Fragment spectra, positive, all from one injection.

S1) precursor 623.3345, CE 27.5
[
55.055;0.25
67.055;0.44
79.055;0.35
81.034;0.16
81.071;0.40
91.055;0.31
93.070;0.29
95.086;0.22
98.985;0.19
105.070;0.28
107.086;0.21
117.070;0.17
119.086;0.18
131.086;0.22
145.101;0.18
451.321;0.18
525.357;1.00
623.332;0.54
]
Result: Neutral losses: H3PO4 to 525.357. Low-mass fragments fit 131.086 C10H11+, 105.070 C8H9+, 93.070 C7H9+.

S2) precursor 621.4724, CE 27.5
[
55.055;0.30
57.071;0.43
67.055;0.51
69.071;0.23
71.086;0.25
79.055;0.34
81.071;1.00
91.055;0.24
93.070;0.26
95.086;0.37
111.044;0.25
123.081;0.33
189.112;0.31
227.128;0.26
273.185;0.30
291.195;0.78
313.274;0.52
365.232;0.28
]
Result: Tentatively CCCCCCCCCCCCCCCC(=O)OCC(CO)OC(=O)CC=CCC1C(O)CC(O)C1C=CC(O)CCCCC or a related isomer (C37H66O8, [M+H-H2O]+). (p = 0.51).
Possible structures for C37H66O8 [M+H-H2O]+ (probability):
  CCCCCCCCCCCCCCCC(=O)OCC(CO)OC(=O)CC=CCC1C(O)CC(O)C1C=CC(O)CCCCC, p=10%
  CCCCCCCCCCCCCCCC(=O)OC(CO)COC(=O)CC=CCC1C(O)CC(O)C1C=CC(O)CCCCC, p=7%
  CCCCCCCCCCCCCCCC(=O)OCC(O)COC(=O)CC=CCC1C(O)CC(O)C1C=CC(O)CCCCC, p=6%
  something else, p=77%

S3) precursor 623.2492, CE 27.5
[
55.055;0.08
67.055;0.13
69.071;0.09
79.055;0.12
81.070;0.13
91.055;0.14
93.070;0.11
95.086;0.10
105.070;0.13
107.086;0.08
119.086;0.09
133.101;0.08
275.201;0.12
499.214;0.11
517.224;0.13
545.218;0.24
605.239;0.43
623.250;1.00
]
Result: C35H35N4O7+; most likely C35H34N4O7 as [M+H]+. No structure assigned. (p = 0.79).

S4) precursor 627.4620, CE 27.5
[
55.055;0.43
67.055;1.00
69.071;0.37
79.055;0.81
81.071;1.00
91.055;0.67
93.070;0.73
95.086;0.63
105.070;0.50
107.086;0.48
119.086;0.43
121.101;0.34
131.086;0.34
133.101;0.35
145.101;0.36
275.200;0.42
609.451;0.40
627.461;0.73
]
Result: Fragment formulas: 81.071 C6H9+, 79.055 C6H7+, 67.055 C5H7+. Tentative composition C39H63O6+.

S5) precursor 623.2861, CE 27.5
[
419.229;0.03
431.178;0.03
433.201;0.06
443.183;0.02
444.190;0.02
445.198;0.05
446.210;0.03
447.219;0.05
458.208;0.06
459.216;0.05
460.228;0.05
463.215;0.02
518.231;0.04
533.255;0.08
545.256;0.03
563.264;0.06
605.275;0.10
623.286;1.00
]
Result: Tentative composition C36H39N4O6+. (p = 0.63).

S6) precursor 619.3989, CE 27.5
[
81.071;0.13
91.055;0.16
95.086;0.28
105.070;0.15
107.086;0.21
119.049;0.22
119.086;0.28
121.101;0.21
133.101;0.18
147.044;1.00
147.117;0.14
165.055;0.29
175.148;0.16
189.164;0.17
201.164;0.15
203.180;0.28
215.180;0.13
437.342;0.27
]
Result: Tentatively 3-O-cis-Coumaroylmaslinic acid, CC1(C)CCC2(C(=O)O)CCC3(C)C(=CCC4C5(C)CC(O)C(OC(=O)C=Cc6ccc(O)cc6)C(C)(C)C5CCC43C)C2C1 or a related isomer (C39H54O6, [M+H]+). Class: Prenol lipids. (p = 0.51).
Possible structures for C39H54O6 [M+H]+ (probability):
  3-O-cis-Coumaroylmaslinic acid, CC1(C)CCC2(C(=O)O)CCC3(C)C(=CCC4C5(C)CC(O)C(OC(=O)C=Cc6ccc(O)cc6)C(C)(C)C5CCC43C)C2C1, p=12%
  CC1CCC2(C(=O)O)CCC3(C)C(=CCC4C5(C)CC(O)C(OC(=O)C=Cc6ccc(O)cc6)C(C)(C)C5CCC43C)C2C1C, p=7%
  coumaroylhederagenin, CC1(C)CCC2(C(=O)O)CCC3(C)C(=CCC4C5(C)CCC(O)C(C)(COC(=O)C=Cc6ccc(O)cc6)C5CCC43C)C2C1, p=3%
  something else, p=78%

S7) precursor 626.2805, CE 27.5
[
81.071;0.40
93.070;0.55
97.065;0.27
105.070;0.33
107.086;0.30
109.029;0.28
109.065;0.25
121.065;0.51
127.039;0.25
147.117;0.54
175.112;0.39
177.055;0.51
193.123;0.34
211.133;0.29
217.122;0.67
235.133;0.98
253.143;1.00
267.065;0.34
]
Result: Tentative composition C30H44NO13+. (p = 0.57).

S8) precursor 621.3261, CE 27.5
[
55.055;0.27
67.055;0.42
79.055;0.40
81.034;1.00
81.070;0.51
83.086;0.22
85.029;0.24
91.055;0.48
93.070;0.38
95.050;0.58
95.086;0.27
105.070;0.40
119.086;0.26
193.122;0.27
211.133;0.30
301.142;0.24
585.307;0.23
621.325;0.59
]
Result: Main product ions: 95.050 C6H7O+, 91.055 C7H7+, 81.070 C6H9+, 81.034 C5H5O+. Tentative composition C33H49O11+. (p = 0.77).

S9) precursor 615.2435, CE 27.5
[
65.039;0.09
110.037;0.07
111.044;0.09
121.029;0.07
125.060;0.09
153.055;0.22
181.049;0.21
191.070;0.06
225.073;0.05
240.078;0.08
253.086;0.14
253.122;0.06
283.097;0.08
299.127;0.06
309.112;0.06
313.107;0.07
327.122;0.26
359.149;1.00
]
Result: C32H39O12+; most likely C32H38O12 as [M+H]+. No structure assigned. (p = 0.90).
Possible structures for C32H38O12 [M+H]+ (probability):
  COc1cc(C(=O)C(CO)Oc2c(OC)cc(C3Oc4c(OC)cc(CCCO)cc4C3CO)cc2OC)cc(OC)c1O (in silico), p=21%
  something else, p=79%

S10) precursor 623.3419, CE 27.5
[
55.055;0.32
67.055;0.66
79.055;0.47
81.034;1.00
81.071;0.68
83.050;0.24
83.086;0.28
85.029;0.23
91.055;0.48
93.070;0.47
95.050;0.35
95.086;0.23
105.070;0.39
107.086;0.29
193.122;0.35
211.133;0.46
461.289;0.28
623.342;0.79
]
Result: Fragments: 93.070 C7H9+, 91.055 C7H7+, 81.071 C6H9+, 81.034 C5H5O+, 79.055 C6H7+, 67.055 C5H7+. Tentative composition C33H51O11+. (p = 0.56).

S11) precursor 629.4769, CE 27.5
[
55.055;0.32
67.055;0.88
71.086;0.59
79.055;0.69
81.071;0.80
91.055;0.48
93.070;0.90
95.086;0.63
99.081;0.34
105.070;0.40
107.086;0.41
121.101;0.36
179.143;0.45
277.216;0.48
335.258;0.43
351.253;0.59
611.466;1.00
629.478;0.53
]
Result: Tentative composition C39H65O6+.

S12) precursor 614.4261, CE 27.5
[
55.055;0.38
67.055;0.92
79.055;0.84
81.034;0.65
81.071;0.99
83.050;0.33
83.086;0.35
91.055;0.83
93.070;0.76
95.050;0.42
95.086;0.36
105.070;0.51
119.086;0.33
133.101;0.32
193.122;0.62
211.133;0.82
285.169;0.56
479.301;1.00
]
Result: Peaks explained: 91.055 C7H7+, 81.071 C6H9+, 79.055 C6H7+, 67.055 C5H7+. C33H60NO9+; most likely C33H56O9 as [M+NH4]+. No structure assigned. (p = 0.81).

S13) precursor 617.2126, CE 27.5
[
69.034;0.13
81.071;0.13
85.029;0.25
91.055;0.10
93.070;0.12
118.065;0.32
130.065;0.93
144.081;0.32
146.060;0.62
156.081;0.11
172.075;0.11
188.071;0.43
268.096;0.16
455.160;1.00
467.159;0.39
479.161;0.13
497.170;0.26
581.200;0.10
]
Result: Formula candidates: C33H33N2O10+ 0.64; C25H37N4O12S+ 0.08. If right, neutral C33H32N2O10, [M+H]+. Neutral losses: C6H10O5 to 455.160. Low-mass fragments fit 144.081 C10H10N+, 130.065 C9H8N+, 118.065 C8H8N+.

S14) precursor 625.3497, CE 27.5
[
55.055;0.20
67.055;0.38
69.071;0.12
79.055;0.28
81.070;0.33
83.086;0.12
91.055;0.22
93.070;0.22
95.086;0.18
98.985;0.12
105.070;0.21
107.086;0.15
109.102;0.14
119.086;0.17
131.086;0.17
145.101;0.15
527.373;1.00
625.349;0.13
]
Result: Tentatively the lipid PA 30:6;O (C33H53O9P, [M+H]+). (p = 0.50).

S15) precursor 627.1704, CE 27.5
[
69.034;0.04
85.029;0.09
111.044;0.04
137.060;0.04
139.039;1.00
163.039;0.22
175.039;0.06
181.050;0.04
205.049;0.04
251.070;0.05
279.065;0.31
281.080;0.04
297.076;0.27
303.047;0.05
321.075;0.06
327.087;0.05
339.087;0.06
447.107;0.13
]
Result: Fragment formulas: 297.076 C17H13O5+, 279.065 C17H11O4+, 163.039 C9H7O3+, 139.039 C7H7O3+. C31H31O14+; most likely C31H30O14 as [M+H]+. No structure assigned. (p = 0.79).

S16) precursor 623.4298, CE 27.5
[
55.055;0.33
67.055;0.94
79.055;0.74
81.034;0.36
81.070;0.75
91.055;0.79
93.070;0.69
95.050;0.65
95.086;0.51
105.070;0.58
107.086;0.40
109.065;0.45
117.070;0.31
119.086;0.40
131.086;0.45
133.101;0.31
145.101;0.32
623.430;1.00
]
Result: Tentative composition C39H59O6+. (p = 0.79).

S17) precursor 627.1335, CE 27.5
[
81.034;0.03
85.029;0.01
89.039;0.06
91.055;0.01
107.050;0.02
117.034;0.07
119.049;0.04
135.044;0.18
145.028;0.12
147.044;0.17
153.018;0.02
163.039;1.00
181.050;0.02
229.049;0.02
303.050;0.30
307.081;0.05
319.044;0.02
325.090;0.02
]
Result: Tentatively O=C(C=Cc1ccc(O)c(O)c1)OCC1OC(Oc2ccc(-c3oc4cc(O)cc(O)c4c(=O)c3O)cc2O)C(O)C(O)C1O or a related isomer (C30H26O15, [M+H]+). Class: Flavonoids. (p = 0.52).

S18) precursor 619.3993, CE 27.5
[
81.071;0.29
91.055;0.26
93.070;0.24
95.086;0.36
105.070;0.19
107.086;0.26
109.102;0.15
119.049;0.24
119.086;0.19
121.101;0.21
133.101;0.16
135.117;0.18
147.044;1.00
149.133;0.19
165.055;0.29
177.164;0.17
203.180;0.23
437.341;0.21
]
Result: Tentatively 3-O-cis-Coumaroylmaslinic acid, CC1(C)CCC2(C(=O)O)CCC3(C)C(=CCC4C5(C)CC(O)C(OC(=O)C=Cc6ccc(O)cc6)C(C)(C)C5CCC43C)C2C1 or a related isomer (C39H54O6, [M+H]+). Class: Prenol lipids. (p = 0.51).
Possible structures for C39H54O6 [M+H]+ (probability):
  3-O-cis-Coumaroylmaslinic acid, CC1(C)CCC2(C(=O)O)CCC3(C)C(=CCC4C5(C)CC(O)C(OC(=O)C=Cc6ccc(O)cc6)C(C)(C)C5CCC43C)C2C1, p=12%
  CC1CCC2(C(=O)O)CCC3(C)C(=CCC4C5(C)CC(O)C(OC(=O)C=Cc6ccc(O)cc6)C(C)(C)C5CCC43C)C2C1C, p=7%
  coumaroylhederagenin, CC1(C)CCC2(C(=O)O)CCC3(C)C(=CCC4C5(C)CCC(O)C(C)(COC(=O)C=Cc6ccc(O)cc6)C5CCC43C)C2C1, p=3%
  something else, p=78%

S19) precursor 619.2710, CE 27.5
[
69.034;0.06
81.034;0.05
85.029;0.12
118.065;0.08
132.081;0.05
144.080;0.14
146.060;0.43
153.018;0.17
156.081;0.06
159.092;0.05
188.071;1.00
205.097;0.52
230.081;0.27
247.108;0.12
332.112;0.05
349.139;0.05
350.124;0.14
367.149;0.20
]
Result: Low-mass fragments fit 156.081 C11H10N+, 153.018 C7H5O4+, 118.065 C8H8N+.

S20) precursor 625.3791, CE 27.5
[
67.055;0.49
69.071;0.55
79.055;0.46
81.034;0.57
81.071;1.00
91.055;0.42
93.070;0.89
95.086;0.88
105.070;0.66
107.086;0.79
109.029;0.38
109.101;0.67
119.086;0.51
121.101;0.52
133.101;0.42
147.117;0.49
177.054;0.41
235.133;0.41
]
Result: Low-mass fragments fit 109.101 C8H13+, 107.086 C8H11+, 95.086 C7H11+.

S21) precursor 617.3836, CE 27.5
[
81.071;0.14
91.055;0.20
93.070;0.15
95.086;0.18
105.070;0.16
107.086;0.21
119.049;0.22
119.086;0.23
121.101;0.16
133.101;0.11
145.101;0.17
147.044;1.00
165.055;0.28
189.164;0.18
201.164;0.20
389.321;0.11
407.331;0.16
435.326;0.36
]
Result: C39H53O6+; most likely C39H52O6 as [M+H]+. No structure assigned. (p = 0.84).

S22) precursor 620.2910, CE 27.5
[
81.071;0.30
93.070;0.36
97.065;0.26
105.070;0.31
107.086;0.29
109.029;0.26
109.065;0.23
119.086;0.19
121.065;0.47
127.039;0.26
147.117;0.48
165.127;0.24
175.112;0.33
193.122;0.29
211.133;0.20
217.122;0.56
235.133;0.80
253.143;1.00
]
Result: Assigned ions: 253.143 C14H21O4+, 235.133 C14H19O3+, 217.122 C14H17O2+. C28H46NO14+; most likely C28H42O14 as [M+NH4]+. No structure assigned. (p = 0.73).

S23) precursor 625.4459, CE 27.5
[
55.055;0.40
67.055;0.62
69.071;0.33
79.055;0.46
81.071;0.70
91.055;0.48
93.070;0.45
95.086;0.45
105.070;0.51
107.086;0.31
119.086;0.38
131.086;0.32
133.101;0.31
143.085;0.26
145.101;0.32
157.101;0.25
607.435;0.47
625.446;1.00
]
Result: Tentative composition C39H61O6+. (p = 0.81).

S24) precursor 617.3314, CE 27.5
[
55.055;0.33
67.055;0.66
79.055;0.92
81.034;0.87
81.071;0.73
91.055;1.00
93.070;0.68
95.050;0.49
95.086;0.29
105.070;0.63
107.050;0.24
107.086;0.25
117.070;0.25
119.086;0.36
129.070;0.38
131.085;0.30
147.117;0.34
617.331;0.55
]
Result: Tentative composition C34H49O10+. (p = 0.78).

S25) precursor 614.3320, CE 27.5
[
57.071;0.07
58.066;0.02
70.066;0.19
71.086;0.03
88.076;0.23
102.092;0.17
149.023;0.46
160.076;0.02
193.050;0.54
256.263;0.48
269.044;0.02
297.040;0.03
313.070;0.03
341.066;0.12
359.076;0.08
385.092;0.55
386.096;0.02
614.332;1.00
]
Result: Formula candidates: C34H48NO9+ 0.67. Under C34H48NO9+: fragment formulas: 385.092 C20H17O8+, 256.263 C16H34NO+, 193.050 C10H9O4+.

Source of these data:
Species named by the depositors: Carya illinoinensis
Acquired on: Q Exactive
Data set: Reference metabolome of Carya illinoinensis, several tissues, redundant spectra removed
